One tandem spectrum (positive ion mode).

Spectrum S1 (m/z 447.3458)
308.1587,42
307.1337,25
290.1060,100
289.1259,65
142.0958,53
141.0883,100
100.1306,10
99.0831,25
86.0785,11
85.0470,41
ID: Tentative composition C28H47O4+. A better scan would help confirm this. Much of the strong signal is not assigned to this ion. Retention time: 911 s.

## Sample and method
Organism: Homo sapiens
Mass spectrometer: LTQ Velos ETD
Preparation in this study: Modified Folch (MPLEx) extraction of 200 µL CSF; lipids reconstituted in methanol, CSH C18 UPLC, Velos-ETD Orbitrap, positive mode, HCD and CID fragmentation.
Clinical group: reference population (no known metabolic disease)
Method: lipidomics LC-MS/MS positive mode
Material: cerebrospinal fluid
Study: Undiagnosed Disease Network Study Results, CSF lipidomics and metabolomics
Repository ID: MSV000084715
